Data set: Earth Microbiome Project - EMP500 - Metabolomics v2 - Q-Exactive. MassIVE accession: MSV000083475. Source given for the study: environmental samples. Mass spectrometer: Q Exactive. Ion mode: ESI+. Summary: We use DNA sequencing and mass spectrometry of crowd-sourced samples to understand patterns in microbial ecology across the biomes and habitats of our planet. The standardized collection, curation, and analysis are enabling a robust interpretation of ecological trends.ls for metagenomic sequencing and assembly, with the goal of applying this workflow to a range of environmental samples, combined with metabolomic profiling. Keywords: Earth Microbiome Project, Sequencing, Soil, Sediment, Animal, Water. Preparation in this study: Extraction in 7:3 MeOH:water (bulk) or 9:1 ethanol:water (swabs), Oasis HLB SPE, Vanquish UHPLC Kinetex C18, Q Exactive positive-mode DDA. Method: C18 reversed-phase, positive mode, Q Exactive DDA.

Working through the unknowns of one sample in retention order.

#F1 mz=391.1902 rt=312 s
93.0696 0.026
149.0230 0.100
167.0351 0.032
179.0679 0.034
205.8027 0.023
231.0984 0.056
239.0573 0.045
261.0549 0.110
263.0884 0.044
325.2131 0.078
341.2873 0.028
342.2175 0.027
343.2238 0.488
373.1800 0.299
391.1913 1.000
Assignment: Mass differences fit H2O to 373.1800. Best ion formula, uncertain: C20H32NaO4S+. Another ion of the same compound would help confirm this. Confidence 0.58.

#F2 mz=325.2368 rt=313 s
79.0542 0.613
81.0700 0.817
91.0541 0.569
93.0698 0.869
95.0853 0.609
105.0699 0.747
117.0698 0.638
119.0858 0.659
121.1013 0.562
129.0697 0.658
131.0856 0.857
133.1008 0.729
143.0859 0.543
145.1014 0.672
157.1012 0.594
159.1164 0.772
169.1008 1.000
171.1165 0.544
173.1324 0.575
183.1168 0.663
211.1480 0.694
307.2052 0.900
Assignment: Best ion formula, uncertain: C19H33O4+. Confidence 0.85.

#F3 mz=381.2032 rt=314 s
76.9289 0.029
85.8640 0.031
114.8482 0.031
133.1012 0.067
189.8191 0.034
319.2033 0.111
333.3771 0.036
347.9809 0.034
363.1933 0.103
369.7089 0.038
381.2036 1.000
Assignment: Mass differences fit H2O to 363.1933. Main product ions: 363.1933 C22H28NaO3+, 319.2033 C21H28NaO+. Ion C22H30NaO4+, likely [M+Na]+ of C22H30O4; structure open. Confidence 0.72.
Structure candidates for C22H30O4 [M+Na]+, most likely first: 0.48 Cannabidiolic acid, C=C(C)C1CCC(C)=CC1c1c(O)cc(CCCCC)c(C(=O)O)c1O; 0.52 not listed

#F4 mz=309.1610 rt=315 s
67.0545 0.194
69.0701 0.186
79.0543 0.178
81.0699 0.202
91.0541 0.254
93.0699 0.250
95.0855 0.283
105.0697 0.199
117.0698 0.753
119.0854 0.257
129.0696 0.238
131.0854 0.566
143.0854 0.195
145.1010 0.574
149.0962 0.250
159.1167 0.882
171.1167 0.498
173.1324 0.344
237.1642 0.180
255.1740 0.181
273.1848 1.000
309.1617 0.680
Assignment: Mass differences fit HCl to 273.1848. Best ion formula, uncertain: C18H26ClO2+. Confidence 0.69.

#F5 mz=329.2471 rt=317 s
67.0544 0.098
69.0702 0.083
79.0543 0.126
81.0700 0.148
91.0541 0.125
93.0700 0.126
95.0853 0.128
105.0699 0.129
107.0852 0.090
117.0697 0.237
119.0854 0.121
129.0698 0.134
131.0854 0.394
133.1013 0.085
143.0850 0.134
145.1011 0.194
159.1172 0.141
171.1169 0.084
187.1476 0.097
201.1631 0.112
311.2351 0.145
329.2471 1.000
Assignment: Probably FA 22:5;O, C22H34O3, as [M+H-H2O]+. Confidence 0.82.

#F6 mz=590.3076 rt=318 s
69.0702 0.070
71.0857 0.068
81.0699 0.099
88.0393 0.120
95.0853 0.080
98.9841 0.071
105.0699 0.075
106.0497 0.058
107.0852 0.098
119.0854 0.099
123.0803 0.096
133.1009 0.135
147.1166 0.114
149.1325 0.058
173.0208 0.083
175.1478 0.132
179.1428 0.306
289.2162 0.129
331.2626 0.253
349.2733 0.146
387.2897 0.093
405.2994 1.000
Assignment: Fragments: 405.2994 C25H41O4+, 331.2626 C22H35O2+, 179.1428 C12H19O+. Ion C28H49NO10P+, likely [M+H]+ of C28H48NO10P; structure open. Confidence 0.72.
Structure candidates for C28H48NO10P [M+H]+, most likely first: 0.06 CCCCCc1oc(C=CCCCCCCCCC(=O)OCC(O)COP(=O)(O)OCC(N)C(=O)O)c(C)c1C (in silico); 0.05 CCCCCc1oc(C=CCCCCCCCCC(=O)OC(CO)COP(=O)(O)OCC(N)C(=O)O)c(C)c1C (in silico); 0.89 not listed

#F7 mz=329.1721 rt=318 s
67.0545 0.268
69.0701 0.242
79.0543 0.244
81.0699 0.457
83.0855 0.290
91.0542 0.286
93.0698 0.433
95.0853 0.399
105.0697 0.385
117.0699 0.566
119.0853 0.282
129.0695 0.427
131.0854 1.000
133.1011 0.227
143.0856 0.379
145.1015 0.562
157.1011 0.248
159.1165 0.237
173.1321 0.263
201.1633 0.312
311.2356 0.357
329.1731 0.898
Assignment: Fragments: 145.1015 C11H13+, 131.0854 C10H11+, 117.0699 C9H9+. Best ion formula, uncertain: C18H26NaO4+. Confidence 0.50.

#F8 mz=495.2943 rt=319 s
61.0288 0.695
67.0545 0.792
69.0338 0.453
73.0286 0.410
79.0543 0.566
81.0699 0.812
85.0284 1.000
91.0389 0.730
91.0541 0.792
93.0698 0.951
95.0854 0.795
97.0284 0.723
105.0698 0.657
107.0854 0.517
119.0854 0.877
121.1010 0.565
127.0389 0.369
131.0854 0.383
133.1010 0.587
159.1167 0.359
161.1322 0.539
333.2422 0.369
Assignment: Mass differences fit C6H10O5 to 333.2422. Main product ions: 119.0854 C9H11+, 93.0698 C7H9+, 85.0284 C4H5O2+, 81.0699 C6H9+. Best ion formula, uncertain: C27H43O8+. Confidence 0.81.
